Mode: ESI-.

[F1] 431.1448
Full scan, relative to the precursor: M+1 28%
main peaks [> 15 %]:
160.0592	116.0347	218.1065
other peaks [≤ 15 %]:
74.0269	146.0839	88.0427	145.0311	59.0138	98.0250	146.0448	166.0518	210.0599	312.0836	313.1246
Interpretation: Fragments with one fitting formula: 116.0347 C4H6NO3-, 98.0250 C4H4NO2-, 59.0138 C2H3O2-. Formula: undetermined. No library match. tR 4.6 min.

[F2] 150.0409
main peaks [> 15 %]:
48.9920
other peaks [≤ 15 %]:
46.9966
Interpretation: Tentative composition C4H8NO5-. A better scan would help confirm this. (p = 0.67). tR 4.6 min.
Annotated peaks: 48.9920 HO3-
Chance of each structure for C4H9NO5 [M-H]-: 2-amino-4-(trioxidanyl)butanoic acid, NC(CCOOO)C(=O)O (30%) | something else (70%)

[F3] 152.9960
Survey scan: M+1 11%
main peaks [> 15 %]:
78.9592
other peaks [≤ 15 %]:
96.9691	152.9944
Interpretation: The ion is C3H6O5P-. Class: Organic phosphoric acids and derivatives. (p = 0.99). tR 4.6 min.
Annotated peaks: 78.9592 O3P- | 96.9691 H2O4P- | 152.9944 C3H6O5P- (precursor)

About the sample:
Sample origin: Homo sapiens
Acquired on: ABI Sciex 6600 TripleTOF
This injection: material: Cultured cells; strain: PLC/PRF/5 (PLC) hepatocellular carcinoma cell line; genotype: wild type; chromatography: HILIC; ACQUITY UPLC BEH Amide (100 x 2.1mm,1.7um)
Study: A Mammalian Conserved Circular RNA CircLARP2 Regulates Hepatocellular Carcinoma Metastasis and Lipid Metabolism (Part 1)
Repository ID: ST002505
